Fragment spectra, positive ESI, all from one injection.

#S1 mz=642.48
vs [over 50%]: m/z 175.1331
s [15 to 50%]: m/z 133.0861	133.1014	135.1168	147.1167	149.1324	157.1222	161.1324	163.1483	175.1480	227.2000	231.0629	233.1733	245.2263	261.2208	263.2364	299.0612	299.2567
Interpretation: By mass alone: 163.1483 C12H19+, 135.1168 C10H15+. It comes off at 41.0 min.

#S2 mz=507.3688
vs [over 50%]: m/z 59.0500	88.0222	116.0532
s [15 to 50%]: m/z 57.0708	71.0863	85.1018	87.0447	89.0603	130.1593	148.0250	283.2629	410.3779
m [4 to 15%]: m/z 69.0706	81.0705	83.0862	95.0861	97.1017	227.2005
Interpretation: By mass alone: 130.1593 C8H20N+, 97.1017 C7H13+, 95.0861 C7H11+, 89.0603 C4H9O2+, 87.0447 C4H7O2+, 85.1018 C6H13+, 83.0862 C6H11+, 81.0705 C6H9+, 71.0863 C5H11+, 69.0706 C5H9+, 59.0500 C3H7O+, 57.0708 C4H9+. Possible markers: 89.0603 (polyethylene glycol unit). It comes off at 41.1 min.

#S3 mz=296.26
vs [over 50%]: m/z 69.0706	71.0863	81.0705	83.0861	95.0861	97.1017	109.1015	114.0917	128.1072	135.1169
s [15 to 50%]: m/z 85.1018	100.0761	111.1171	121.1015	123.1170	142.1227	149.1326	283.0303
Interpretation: By mass alone: 149.1326 C11H17+, 135.1169 C10H15+, 123.1170 C9H15+, 121.1015 C9H13+, 114.0917 C6H12NO+, 111.1171 C8H15+, 109.1015 C8H13+, 100.0761 C5H10NO+, 97.1017 C7H13+, 95.0861 C7H11+, 85.1018 C6H13+, 83.0861 C6H11+, 81.0705 C6H9+, 71.0863 C5H11+, 69.0706 C5H9+. It comes off at 41.1 min.

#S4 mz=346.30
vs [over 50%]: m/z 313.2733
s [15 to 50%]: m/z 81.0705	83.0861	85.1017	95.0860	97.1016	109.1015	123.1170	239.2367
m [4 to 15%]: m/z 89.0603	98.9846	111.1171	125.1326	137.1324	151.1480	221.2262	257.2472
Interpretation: By mass alone: 137.1324 C10H17+, 125.1326 C9H17+, 123.1170 C9H15+, 111.1171 C8H15+, 109.1015 C8H13+, 97.1016 C7H13+, 95.0860 C7H11+, 89.0603 C4H9O2+, 85.1017 C6H13+, 83.0861 C6H11+, 81.0705 C6H9+. It comes off at 41.1 min.

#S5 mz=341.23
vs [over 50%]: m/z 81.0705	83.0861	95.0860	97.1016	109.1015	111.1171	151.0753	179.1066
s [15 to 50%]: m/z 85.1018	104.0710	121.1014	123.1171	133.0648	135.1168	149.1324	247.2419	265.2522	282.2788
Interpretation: By mass alone: 149.1324 C11H17+, 135.1168 C10H15+, 123.1171 C9H15+, 121.1014 C9H13+, 111.1171 C8H15+, 109.1015 C8H13+, 104.0710 C4H10NO2+, 97.1016 C7H13+, 95.0860 C7H11+, 85.1018 C6H13+, 83.0861 C6H11+, 81.0705 C6H9+. It comes off at 41.1 min.

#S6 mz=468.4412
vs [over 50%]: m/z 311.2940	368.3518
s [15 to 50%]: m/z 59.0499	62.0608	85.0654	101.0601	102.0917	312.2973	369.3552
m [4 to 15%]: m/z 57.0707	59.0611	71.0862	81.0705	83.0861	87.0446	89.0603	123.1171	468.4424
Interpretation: By mass alone: 123.1171 C9H15+, 102.0917 C5H12NO+, 101.0601 C5H9O2+, 89.0603 C4H9O2+, 87.0446 C4H7O2+, 85.0654 C5H9O+, 83.0861 C6H11+, 81.0705 C6H9+, 71.0862 C5H11+, 62.0608 C2H8NO+, 59.0611 C2H7N2+, 59.0499 C3H7O+, 57.0707 C4H9+. It comes off at 41.1 min.

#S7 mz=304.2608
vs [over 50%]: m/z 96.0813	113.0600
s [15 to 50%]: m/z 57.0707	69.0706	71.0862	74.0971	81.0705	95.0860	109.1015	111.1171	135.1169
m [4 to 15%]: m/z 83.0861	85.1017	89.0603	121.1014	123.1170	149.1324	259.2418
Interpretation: By mass alone: 123.1170 C9H15+, 111.1171 C8H15+, 109.1015 C8H13+, 96.0813 C6H10N+, 95.0860 C7H11+, 89.0603 C4H9O2+, 85.1017 C6H13+, 83.0861 C6H11+, 81.0705 C6H9+, 74.0971 C4H12N+, 71.0862 C5H11+, 69.0706 C5H9+, 57.0707 C4H9+. It comes off at 41.1 min.

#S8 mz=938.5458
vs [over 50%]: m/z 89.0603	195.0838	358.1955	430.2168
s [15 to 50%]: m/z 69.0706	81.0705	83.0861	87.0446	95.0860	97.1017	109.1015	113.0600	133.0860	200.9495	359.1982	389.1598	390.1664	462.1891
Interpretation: By mass alone: 113.0600 C6H9O2+, 109.1015 C8H13+, 97.1017 C7H13+, 95.0860 C7H11+, 89.0603 C4H9O2+, 87.0446 C4H7O2+, 83.0861 C6H11+, 81.0705 C6H9+, 69.0706 C5H9+. Possible markers: 89.0603 (polyethylene glycol unit). It comes off at 41.2 min.

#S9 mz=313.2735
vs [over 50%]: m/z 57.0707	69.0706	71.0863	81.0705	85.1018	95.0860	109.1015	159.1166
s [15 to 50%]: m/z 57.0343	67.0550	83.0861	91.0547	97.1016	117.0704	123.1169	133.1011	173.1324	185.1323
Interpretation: By mass alone: 123.1169 C9H15+, 109.1015 C8H13+, 97.1016 C7H13+, 95.0860 C7H11+, 91.0547 C7H7+, 85.1018 C6H13+, 83.0861 C6H11+, 81.0705 C6H9+, 71.0863 C5H11+, 69.0706 C5H9+, 67.0550 C5H7+, 57.0707 C4H9+, 57.0343 C3H5O+. Possible markers: 91.0547 (benzyl or tropylium). It comes off at 41.3 min.

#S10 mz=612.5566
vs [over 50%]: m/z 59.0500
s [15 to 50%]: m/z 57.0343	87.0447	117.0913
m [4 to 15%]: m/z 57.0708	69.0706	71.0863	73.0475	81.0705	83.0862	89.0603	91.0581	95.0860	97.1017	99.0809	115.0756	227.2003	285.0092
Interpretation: By mass alone: 117.0913 C6H13O2+, 115.0756 C6H11O2+, 99.0809 C6H11O+, 97.1017 C7H13+, 95.0860 C7H11+, 89.0603 C4H9O2+, 87.0447 C4H7O2+, 83.0862 C6H11+, 81.0705 C6H9+, 71.0863 C5H11+, 69.0706 C5H9+, 59.0500 C3H7O+, 57.0708 C4H9+, 57.0343 C3H5O+. It comes off at 41.4 min.

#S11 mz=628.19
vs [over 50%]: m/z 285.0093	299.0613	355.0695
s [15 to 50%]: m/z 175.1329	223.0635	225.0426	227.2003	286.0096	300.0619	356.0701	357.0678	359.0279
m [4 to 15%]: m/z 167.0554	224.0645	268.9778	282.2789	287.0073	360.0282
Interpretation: Likely siloxane background ion. It comes off at 41.4 min.

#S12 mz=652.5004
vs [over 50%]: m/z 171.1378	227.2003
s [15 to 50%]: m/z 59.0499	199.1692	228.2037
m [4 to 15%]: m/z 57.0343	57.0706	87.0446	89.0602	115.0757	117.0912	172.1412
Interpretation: By mass alone: 115.0757 C6H11O2+, 87.0446 C4H7O2+, 59.0499 C3H7O+, 57.0343 C3H5O+. It comes off at 41.4 min.

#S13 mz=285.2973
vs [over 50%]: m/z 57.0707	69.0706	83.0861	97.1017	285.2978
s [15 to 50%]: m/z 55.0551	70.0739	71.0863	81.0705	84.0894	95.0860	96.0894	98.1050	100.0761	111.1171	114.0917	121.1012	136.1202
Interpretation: By mass alone: 83.0861 C6H11+, 81.0705 C6H9+, 71.0863 C5H11+, 69.0706 C5H9+, 57.0707 C4H9+, 55.0551 C4H7+. It comes off at 41.5 min.

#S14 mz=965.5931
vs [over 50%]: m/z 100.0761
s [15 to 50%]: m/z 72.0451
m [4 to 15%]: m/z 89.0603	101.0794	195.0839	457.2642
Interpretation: By mass alone: 100.0761 C5H10NO+, 72.0451 C3H6NO+. It comes off at 41.5 min.

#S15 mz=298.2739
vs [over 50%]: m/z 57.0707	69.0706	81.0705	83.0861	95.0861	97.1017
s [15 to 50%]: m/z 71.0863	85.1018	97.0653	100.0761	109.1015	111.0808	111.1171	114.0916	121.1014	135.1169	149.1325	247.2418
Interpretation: By mass alone: 114.0916 C6H12NO+, 111.1171 C8H15+, 111.0808 C7H11O+, 109.1015 C8H13+, 100.0761 C5H10NO+, 97.1017 C7H13+, 97.0653 C6H9O+, 95.0861 C7H11+, 85.1018 C6H13+, 83.0861 C6H11+, 81.0705 C6H9+, 71.0863 C5H11+, 69.0706 C5H9+, 57.0707 C4H9+. It comes off at 41.5 min.

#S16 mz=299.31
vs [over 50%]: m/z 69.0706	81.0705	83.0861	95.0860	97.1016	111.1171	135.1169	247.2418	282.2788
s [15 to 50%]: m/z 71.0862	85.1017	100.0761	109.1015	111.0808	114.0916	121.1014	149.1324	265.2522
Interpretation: By mass alone: 97.1016 C7H13+, 95.0860 C7H11+, 85.1017 C6H13+, 83.0861 C6H11+, 81.0705 C6H9+, 71.0862 C5H11+, 69.0706 C5H9+. It comes off at 41.5 min.

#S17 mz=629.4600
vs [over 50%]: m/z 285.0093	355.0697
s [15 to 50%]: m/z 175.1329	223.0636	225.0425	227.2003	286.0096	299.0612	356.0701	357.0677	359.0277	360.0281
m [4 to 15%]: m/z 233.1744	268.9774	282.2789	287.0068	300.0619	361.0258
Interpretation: Likely siloxane background ion. It comes off at 41.6 min.

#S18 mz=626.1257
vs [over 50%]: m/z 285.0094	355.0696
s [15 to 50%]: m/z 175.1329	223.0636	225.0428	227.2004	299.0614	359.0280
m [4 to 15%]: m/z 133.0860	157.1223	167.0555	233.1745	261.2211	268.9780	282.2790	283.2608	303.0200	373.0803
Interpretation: Likely siloxane background ion. It comes off at 41.6 min.

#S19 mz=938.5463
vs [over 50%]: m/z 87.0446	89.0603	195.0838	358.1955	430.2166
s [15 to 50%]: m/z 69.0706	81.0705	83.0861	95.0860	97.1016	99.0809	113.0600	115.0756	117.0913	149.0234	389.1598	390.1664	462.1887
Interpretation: By mass alone: 117.0913 C6H13O2+, 115.0756 C6H11O2+, 113.0600 C6H9O2+, 99.0809 C6H11O+, 97.1016 C7H13+, 95.0860 C7H11+, 89.0603 C4H9O2+, 87.0446 C4H7O2+, 83.0861 C6H11+, 81.0705 C6H9+, 69.0706 C5H9+. Possible markers: 89.0603 (polyethylene glycol unit). It comes off at 41.6 min.

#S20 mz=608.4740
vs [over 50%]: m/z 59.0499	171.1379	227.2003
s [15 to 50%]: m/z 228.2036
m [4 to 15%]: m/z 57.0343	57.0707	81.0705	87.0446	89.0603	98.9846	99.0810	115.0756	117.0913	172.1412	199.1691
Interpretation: By mass alone: 117.0913 C6H13O2+, 115.0756 C6H11O2+, 99.0810 C6H11O+, 89.0603 C4H9O2+, 87.0446 C4H7O2+, 59.0499 C3H7O+, 57.0707 C4H9+, 57.0343 C3H5O+. It comes off at 41.6 min.

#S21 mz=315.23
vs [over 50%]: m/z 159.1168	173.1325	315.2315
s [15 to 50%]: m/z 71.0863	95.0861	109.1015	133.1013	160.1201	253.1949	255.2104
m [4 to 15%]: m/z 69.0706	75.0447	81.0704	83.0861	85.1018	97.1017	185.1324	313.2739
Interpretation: By mass alone: 109.1015 C8H13+, 97.1017 C7H13+, 95.0861 C7H11+, 85.1018 C6H13+, 83.0861 C6H11+, 81.0704 C6H9+, 75.0447 C3H7O2+, 71.0863 C5H11+, 69.0706 C5H9+. It comes off at 41.6 min.

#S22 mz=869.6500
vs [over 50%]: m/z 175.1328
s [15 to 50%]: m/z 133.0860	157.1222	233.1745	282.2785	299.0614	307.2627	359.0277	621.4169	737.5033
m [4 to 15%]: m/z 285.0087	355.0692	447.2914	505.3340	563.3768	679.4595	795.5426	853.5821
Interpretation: No annotation. It comes off at 41.6 min.

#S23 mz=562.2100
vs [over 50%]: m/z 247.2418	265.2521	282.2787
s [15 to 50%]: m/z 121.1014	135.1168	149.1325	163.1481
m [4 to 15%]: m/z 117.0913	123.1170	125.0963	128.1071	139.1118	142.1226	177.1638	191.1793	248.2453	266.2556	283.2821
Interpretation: By mass alone: 149.1325 C11H17+, 135.1168 C10H15+, 123.1170 C9H15+, 121.1014 C9H13+, 117.0913 C6H13O2+. It comes off at 41.6 min.

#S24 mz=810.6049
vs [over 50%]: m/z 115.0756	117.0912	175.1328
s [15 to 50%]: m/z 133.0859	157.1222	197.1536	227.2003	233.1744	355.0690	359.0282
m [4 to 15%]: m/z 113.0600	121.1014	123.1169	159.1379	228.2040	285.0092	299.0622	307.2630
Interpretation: By mass alone: 123.1169 C9H15+, 121.1014 C9H13+, 115.0756 C6H11O2+, 113.0600 C6H9O2+. It comes off at 41.7 min.

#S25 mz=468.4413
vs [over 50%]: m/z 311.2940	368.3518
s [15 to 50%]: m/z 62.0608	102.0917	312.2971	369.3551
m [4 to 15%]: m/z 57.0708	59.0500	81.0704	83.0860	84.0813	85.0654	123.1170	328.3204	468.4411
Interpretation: By mass alone: 123.1170 C9H15+, 102.0917 C5H12NO+, 85.0654 C5H9O+, 84.0813 C5H10N+, 81.0704 C6H9+, 62.0608 C2H8NO+, 59.0500 C3H7O+, 57.0708 C4H9+. It comes off at 41.7 min.

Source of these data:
Organism or sample type: Theonella swinhoei
MS platform: Q Exactive
Preparation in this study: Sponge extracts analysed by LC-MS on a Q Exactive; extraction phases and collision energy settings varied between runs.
Data set: Theonella swinhoei (white chemotype)
